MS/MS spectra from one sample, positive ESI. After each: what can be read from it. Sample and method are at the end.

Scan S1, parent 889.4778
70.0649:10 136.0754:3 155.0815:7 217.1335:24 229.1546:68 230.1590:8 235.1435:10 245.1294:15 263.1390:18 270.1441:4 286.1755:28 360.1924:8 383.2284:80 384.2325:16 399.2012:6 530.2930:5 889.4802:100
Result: [M+H]+ of C46H64N8O10; a weak lead is CCC(C)C(NC(=O)C1CCCN1C(=O)CNC(=O)C1CCCN1C(=O)C(Cc1ccccc1)NC(=O)C1CCCN1C(=O)C(Cc1ccc(O)cc1)NC(=O)C(N)C(C)C)C(=O)O or something close to it. Class: Carboxylic acids and derivatives. tR 407 s.
Peak assignments: m/z 70.0649 C4H8N+ | m/z 136.0754 C8H10NO+ | m/z 155.0815 C7H11N2O2+ | m/z 217.1335 C13H17N2O+ | m/z 229.1546 C11H21N2O3+ | m/z 235.1435 C13H19N2O2+ | m/z 263.1390 C14H19N2O3+ | m/z 270.1441 C12H20N3O4+ | m/z 286.1755 C13H24N3O4+ | m/z 889.4802 C46H65N8O10+ precursor
Possible structures for C46H64N8O10 [M+H]+ (probability): CCC(C)C(NC(=O)C1CCCN1C(=O)CNC(=O)C1CCCN1C(=O)C(Cc1ccccc1)NC(=O)C1CCCN1C(=O)C(Cc1ccc(O)cc1)NC(=O)C(N)C(C)C)C(=O)O (0.38) | something else (0.62)

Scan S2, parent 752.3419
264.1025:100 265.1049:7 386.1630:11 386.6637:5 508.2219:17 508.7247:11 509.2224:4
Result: Ion formula probably C35H51N7NaO8S+. This ion alone may not settle the call. tR 278 s.

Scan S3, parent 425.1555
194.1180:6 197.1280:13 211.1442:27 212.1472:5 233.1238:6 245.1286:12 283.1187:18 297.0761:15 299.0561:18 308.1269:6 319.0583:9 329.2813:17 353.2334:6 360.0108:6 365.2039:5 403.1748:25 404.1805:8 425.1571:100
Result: Ion formula probably C22H26NaO7+. This ion alone may not settle the call. tR 528 s.

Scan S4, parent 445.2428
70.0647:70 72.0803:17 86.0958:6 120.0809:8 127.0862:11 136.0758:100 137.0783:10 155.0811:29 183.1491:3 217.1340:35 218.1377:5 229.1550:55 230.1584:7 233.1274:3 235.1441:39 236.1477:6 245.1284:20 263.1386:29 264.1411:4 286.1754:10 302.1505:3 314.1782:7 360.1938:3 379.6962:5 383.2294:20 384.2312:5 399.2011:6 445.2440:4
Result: Fragments with one fitting formula: 136.0758 C8H10NO+, 127.0862 C6H11N2O+, 120.0809 C8H10N+, 86.0958 C5H12N+, 72.0803 C4H10N+, 70.0647 C4H8N+. Commonly read as 136.0758 (tyrosine immonium), 70.0647 (proline immonium), though other structures fit. Candidate ion formulas, none certain: C23H33N4O5+ (91% of fragment height). tR 402 s.

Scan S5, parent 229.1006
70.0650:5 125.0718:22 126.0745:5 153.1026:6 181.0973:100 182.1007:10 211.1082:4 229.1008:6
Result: [M+H]+ of C10H16N2O2S; a weak lead is cyclo(methionylpropyl), CSCCC1NC(=O)C2CCCN2C1=O or something close to it. tR 64 s.
Peak assignments: m/z 70.0650 C4H8N+ | m/z 125.0718 C6H9N2O+ | m/z 153.1026 C8H13N2O+ (loss of C2H4OS) | m/z 181.0973 C9H13N2O2+ (loss of CH4S) | m/z 229.1008 C10H17N2O2S+ precursor
Possible structures for C10H16N2O2S [M+H]+ (probability): cyclo(methionylpropyl), CSCCC1NC(=O)C2CCCN2C1=O (0.60) | something else (0.40)

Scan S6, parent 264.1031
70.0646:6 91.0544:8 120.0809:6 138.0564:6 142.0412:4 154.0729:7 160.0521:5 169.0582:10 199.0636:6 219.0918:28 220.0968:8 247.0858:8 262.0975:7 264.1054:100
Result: Fragments with one fitting formula: 91.0544 C7H7+, 70.0646 C4H8N+. Commonly read as 91.0544 (benzyl or tropylium), 70.0646 (proline immonium), though other structures fit. tR 244 s.

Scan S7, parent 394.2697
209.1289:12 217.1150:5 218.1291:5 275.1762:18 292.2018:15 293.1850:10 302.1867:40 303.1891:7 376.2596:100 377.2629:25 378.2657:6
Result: C21H36N3O4+; most likely C21H35N3O4 as [M+H]+. No structure assigned. tR 566 s.
Peak assignments: m/z 209.1289 C11H17N2O2+ | m/z 218.1291 C12H16N3O+ | m/z 275.1762 C16H23N2O2+ | m/z 292.2018 C16H26N3O2+ | m/z 293.1850 C16H25N2O3+ | m/z 302.1867 C19H26O3+• | m/z 376.2596 C21H34N3O3+ (loss of H2O)
Possible structures for C21H35N3O4 [M+H]+ (probability): CC(C)(C)C(=O)NCC1OC(Cc2cc(CN3CCCCC3)on2)CCC1O (in silico) (0.10) | something else (0.90)

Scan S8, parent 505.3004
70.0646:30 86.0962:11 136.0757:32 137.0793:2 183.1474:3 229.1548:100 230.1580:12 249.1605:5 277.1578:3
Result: [M+H]+ of C26H40N4O6; a weak lead is CCC(C)C(NC(=O)C1CCCN1C(=O)C(NC(=O)C(N)Cc1ccc(O)cc1)C(C)CC)C(=O)O or something close to it. tR 317 s.
Peak assignments: m/z 70.0646 C4H8N+ | m/z 86.0962 C5H12N+ | m/z 136.0757 C8H10NO+ | m/z 229.1548 C11H21N2O3+ | m/z 249.1605 C14H21N2O2+

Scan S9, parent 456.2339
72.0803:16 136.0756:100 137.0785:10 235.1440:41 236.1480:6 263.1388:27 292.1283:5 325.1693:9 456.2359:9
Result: Fragments with one fitting formula: 136.0756 C8H10NO+, 72.0803 C4H10N+. Commonly read as 136.0756 (tyrosine immonium), though other structures fit. tR 405 s.

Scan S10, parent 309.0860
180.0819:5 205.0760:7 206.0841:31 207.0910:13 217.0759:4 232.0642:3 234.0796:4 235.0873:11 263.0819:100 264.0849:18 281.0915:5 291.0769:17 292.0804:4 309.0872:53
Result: [M+H]+ of C17H12N2O4, probably Flazin, O=C(O)c1cc2c([nH]c3ccccc32)c(-c2ccc(CO)o2)n1. Class: Harmala alkaloids. tR 391 s.
Peak assignments: m/z 205.0760 C14H9N2+ | m/z 206.0841 C14H10N2+• | m/z 207.0910 C14H11N2+ | m/z 235.0873 C15H11N2O+ (loss of C2H2O3) | m/z 263.0819 C16H11N2O2+ (loss of CH2O2) | m/z 281.0915 C16H13N2O3+ (loss of CO) | m/z 291.0769 C17H11N2O3+ (loss of H2O) | m/z 309.0872 C17H13N2O4+ precursor
Possible structures for C17H12N2O4 [M+H]+ (probability): Flazin, O=C(O)c1cc2c([nH]c3ccccc32)c(-c2ccc(CO)o2)n1 (0.81) | something else (0.19)

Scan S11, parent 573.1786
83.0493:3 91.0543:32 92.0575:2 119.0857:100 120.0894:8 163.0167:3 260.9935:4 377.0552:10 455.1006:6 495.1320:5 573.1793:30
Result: Fragments with one fitting formula: 119.0857 C9H11+, 91.0543 C7H7+. Commonly read as 91.0543 (benzyl or tropylium), though other structures fit. tR 616 s.

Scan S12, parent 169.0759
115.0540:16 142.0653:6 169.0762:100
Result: Tentatively Norharman, c1ccc2c(c1)[nH]c1cnccc12 (C11H8N2, [M+H]+). Class: Indoles and derivatives. tR 225 s.
Peak assignments: m/z 115.0540 C9H7+ (loss of C2H2N2) | m/z 142.0653 C10H8N+ (loss of HCN) | m/z 169.0762 C11H9N2+ precursor
Possible structures for C11H8N2 [M+H]+ (probability): Norharman, c1ccc2c(c1)[nH]c1cnccc12 (0.54) | 5-Carboline, c1ccc2c(c1)[nH]c1ccncc12 (0.04) | something else (0.42)

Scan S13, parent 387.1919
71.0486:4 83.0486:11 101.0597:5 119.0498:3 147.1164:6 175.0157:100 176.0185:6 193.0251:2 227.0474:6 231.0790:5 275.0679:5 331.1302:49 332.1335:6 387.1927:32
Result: Ion formula probably C21H27N2O5+. A better scan would help confirm this. Some main peaks are unassigned, so the spectrum may be mixed. tR 598 s.

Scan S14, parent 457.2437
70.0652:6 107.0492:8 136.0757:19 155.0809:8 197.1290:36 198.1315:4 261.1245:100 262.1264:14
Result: Composition C24H33N4O5+; not identified further. tR 103 s.

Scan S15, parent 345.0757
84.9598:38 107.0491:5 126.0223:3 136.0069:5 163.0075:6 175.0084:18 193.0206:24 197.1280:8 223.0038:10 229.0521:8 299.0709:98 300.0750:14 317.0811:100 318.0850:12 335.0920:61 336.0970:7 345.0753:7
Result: Ion formula probably C21H13O5+. tR 86 s.
Peak assignments: m/z 299.0709 C20H11O3+ (loss of CH2O2) | m/z 317.0811 C20H13O4+ (loss of CO) | m/z 345.0753 C21H13O5+ precursor

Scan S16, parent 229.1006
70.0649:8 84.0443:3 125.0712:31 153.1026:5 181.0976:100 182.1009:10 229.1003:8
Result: [M+H]+ of C10H16N2O2S; a weak lead is cyclo(methionylpropyl), CSCCC1NC(=O)C2CCCN2C1=O or something close to it. tR 170 s.
Peak assignments: m/z 70.0649 C4H8N+ | m/z 125.0712 C6H9N2O+ | m/z 153.1026 C8H13N2O+ (loss of C2H4OS) | m/z 181.0976 C9H13N2O2+ (loss of CH4S) | m/z 229.1003 C10H17N2O2S+ precursor
Possible structures for C10H16N2O2S [M+H]+ (probability): cyclo(methionylpropyl), CSCCC1NC(=O)C2CCCN2C1=O (0.60) | something else (0.40)

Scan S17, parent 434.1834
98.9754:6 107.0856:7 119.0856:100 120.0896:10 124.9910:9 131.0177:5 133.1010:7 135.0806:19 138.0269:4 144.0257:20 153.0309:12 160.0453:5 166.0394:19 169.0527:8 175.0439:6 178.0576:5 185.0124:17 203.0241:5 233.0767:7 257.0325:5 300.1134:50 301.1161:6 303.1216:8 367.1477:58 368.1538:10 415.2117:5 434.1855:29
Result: Fragments with one fitting formula: 135.0806 C9H11O+, 133.1010 C10H13+, 119.0856 C9H11+, 107.0856 C8H11+. tR 608 s.

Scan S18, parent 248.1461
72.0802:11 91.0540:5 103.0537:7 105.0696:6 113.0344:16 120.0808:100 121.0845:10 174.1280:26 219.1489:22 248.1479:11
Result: Candidate ion formulas, none certain: C15H22NS+ (68% of fragment height). If right, neutral C15H21NS, [M+H]+. Assuming C15H22NS+: fragments: 174.1280 C12H16N+, 120.0808 C8H10N+, 105.0696 C8H9+, 103.0537 C8H7+, 91.0540 C7H7+, 72.0802 C4H10N+. tR 320 s.

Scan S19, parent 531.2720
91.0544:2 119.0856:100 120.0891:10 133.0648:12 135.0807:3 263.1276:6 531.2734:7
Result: Candidate ion formulas, none certain: C25H43N2O8S+ (100% of fragment height). Assuming C25H43N2O8S+: assigned ions: 263.1276 C15H19O4+, 133.0648 C9H9O+, 119.0856 C9H11+. tR 606 s.

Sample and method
Organism or sample type: Burkholderia
Instrument: impact
Preparation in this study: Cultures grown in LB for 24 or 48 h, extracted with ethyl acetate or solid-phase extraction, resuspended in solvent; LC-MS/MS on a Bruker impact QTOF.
Run details: time: 24 h; medium: LB; treatment: untreated control; extract: ethyl acetate
Title: Burkholderia trimethoprim LB
MassIVE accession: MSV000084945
